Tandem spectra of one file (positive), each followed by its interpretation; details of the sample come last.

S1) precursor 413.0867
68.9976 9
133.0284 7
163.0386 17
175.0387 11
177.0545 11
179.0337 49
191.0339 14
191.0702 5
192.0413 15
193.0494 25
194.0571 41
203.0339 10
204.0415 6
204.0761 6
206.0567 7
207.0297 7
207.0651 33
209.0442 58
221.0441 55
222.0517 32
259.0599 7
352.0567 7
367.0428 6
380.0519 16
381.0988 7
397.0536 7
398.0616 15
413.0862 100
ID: Likely metal adduct ion. Retention 3.3 min.

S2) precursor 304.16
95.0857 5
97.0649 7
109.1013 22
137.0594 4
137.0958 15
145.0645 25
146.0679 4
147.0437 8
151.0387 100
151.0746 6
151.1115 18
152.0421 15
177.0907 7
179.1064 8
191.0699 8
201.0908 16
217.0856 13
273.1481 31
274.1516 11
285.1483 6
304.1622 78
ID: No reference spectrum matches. Formula: undetermined. Fragments with one fitting formula: 97.0649 C6H9O+. Retention 3.3 min.

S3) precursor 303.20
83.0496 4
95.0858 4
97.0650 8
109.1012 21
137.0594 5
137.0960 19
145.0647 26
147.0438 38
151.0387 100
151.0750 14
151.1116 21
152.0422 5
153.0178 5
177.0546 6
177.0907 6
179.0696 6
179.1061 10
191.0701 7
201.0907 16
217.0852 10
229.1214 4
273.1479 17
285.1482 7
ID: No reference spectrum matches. Formula: undetermined. Fragments with one fitting formula: 109.1012 C8H13+, 97.0650 C6H9O+. Retention 3.3 min.

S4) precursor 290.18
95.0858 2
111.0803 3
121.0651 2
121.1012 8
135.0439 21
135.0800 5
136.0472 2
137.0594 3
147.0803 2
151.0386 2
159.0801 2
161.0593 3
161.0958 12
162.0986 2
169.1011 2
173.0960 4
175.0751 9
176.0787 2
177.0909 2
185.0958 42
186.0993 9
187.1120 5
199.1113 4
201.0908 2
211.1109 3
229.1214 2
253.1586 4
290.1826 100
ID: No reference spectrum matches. Formula: undetermined. Fragments with one fitting formula: 111.0803 C7H11O+, 95.0858 C7H11+. Retention 3.2 min.

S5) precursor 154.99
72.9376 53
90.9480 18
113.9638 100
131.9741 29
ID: Likely inorganic or metal-containing ion. Retention 3.4 min.

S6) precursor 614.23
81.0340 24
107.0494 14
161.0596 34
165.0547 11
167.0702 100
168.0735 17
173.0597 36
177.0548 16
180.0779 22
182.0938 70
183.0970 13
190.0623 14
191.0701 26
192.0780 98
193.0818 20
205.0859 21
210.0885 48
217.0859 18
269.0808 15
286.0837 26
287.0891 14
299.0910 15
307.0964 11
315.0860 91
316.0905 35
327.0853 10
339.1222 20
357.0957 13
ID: Tentative composition C32H37O12+. What was isolated is the M+1 isotope of that ion. Retention 3.4 min.

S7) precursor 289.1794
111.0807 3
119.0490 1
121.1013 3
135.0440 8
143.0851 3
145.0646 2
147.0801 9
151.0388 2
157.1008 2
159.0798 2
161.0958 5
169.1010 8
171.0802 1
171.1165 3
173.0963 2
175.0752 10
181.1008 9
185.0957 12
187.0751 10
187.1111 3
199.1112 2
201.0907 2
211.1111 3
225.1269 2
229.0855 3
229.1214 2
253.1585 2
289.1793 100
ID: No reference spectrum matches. Formula: undetermined. Fragments with one fitting formula: 171.1165 C13H15+, 169.1010 C13H13+, 157.1008 C12H13+, 143.0851 C11H11+, 121.1013 C9H13+, 111.0807 C7H11O+. Retention 3.2 min.

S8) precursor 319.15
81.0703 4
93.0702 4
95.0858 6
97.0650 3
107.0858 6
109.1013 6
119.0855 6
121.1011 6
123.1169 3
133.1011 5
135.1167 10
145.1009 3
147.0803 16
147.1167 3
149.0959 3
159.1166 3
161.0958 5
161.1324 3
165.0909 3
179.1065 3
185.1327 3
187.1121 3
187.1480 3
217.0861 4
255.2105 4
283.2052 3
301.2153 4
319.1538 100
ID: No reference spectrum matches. Formula: undetermined. Fragments with one fitting formula: 161.1324 C12H17+, 159.1166 C12H15+, 149.0959 C10H13O+, 147.1167 C11H15+, 145.1009 C11H13+, 135.1167 C10H15+, 133.1011 C10H13+, 123.1169 C9H15+, 121.1011 C9H13+, 119.0855 C9H11+, 109.1013 C8H13+, 107.0858 C8H11+, 97.0650 C6H9O+, 95.0858 C7H11+, 93.0702 C7H9+, 81.0703 C6H9+. Retention 3.5 min.

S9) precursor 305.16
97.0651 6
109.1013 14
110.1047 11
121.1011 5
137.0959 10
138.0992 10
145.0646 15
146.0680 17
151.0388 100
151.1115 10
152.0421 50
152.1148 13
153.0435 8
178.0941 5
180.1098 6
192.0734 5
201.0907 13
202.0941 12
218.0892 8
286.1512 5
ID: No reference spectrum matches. Formula: undetermined. Fragments with one fitting formula: 151.1115 C10H15O+, 137.0959 C9H13O+, 121.1011 C9H13+, 109.1013 C8H13+, 97.0651 C6H9O+. Retention 3.2 min.

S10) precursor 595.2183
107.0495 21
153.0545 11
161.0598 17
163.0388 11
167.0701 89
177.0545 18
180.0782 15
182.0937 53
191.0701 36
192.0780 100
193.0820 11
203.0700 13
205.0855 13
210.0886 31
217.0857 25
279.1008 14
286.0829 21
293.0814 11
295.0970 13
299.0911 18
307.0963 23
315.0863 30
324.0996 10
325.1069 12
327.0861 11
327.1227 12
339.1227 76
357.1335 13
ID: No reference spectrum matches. Formula: undetermined. Fragments with one fitting formula: 153.0545 C8H9O3+, 107.0495 C7H7O+. Retention 3.4 min.

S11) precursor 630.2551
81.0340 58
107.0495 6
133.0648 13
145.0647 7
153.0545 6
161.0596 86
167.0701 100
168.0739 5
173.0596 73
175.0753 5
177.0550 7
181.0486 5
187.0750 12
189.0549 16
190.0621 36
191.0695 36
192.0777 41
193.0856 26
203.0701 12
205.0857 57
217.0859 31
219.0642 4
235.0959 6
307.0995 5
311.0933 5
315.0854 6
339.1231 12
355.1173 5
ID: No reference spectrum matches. Formula: undetermined. Fragments with one fitting formula: 153.0545 C8H9O3+, 107.0495 C7H7O+, 81.0340 C5H5O+. Retention 3.4 min.

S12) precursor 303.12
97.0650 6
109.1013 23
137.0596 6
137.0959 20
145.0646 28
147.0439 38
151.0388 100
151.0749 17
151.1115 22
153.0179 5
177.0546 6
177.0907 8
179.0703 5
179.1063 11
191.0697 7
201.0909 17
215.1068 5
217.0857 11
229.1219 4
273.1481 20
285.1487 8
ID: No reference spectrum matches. Formula: undetermined. Fragments with one fitting formula: 151.1115 C10H15O+, 137.0959 C9H13O+, 109.1013 C8H13+, 97.0650 C6H9O+. Retention 3.3 min.

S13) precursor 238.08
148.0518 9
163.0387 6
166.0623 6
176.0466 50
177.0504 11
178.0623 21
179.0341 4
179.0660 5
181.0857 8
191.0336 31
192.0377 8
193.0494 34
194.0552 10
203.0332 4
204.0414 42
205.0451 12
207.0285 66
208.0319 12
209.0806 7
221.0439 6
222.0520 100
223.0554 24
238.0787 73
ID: Tentative composition C12H13O5+. What was isolated is the M+1 isotope of that ion. Retention 3.4 min.

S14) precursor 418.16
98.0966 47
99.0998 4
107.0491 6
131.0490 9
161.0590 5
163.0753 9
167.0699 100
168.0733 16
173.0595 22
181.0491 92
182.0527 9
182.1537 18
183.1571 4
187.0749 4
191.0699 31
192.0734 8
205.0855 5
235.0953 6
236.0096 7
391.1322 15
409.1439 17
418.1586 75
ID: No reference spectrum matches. Formula: undetermined. Fragments with one fitting formula: 107.0491 C7H7O+, 98.0966 C6H12N+. Retention 3.2 min.

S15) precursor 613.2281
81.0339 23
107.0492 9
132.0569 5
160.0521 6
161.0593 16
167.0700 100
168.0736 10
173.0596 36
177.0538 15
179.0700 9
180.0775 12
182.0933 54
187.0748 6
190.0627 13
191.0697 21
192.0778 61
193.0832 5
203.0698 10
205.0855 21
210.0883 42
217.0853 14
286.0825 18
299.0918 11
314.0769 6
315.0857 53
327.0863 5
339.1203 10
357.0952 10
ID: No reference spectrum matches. Formula: undetermined. Fragments with one fitting formula: 107.0492 C7H7O+, 81.0339 C5H5O+. Retention 3.4 min.

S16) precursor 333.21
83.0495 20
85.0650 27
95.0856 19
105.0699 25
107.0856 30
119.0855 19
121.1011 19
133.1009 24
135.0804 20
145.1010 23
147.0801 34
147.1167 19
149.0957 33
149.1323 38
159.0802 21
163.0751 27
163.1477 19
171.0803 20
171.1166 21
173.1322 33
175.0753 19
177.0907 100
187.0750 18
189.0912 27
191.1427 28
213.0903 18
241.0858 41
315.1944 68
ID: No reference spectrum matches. Formula: undetermined. Fragments with one fitting formula: 173.1322 C13H17+, 171.1166 C13H15+, 163.1477 C12H19+, 149.1323 C11H17+, 147.1167 C11H15+, 145.1010 C11H13+, 133.1009 C10H13+, 121.1011 C9H13+, 119.0855 C9H11+, 107.0856 C8H11+, 105.0699 C8H9+, 95.0856 C7H11+, 85.0650 C5H9O+, 83.0495 C5H7O+. Retention 3.4 min.

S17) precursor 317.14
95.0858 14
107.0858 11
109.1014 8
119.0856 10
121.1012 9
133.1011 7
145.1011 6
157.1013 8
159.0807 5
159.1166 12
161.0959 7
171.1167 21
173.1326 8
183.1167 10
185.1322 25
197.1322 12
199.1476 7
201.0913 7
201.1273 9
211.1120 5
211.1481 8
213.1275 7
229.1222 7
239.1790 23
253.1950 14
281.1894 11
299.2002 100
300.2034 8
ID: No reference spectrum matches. Formula: undetermined. Fragments with one fitting formula: 173.1326 C13H17+, 171.1167 C13H15+, 159.1166 C12H15+, 157.1013 C12H13+, 145.1011 C11H13+, 133.1011 C10H13+, 121.1012 C9H13+, 119.0856 C9H11+, 109.1014 C8H13+, 107.0858 C8H11+, 95.0858 C7H11+. Retention 3.3 min.

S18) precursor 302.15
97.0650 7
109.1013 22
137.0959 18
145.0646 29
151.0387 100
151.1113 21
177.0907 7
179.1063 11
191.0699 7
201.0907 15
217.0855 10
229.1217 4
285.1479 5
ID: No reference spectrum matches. Formula: undetermined. Fragments with one fitting formula: 137.0959 C9H13O+, 109.1013 C8H13+, 97.0650 C6H9O+. Retention 3.2 min.

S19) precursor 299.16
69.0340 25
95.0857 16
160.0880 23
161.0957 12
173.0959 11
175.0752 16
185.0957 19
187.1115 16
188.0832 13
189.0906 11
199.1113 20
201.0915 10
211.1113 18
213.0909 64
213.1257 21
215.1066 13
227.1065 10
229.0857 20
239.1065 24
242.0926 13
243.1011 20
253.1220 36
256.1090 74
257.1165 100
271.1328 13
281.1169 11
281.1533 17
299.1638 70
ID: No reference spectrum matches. Formula: undetermined. Fragments with one fitting formula: 95.0857 C7H11+, 69.0340 C4H5O+. Retention 3.4 min.

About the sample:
Sample origin: Euphorbiaceae
Instrument: Q-Exactive Plus
Preparation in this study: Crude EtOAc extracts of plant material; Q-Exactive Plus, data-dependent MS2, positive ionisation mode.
Setting: New Caledonia
Extract: ethyl acetate
Material: plant crude extract
Method: Q-Exactive Plus, ddMS2, positive mode
Dataset: New Caledonian Euphorbiaceae part1
Keywords: euphorbiaceae, new-caledonia
Accession: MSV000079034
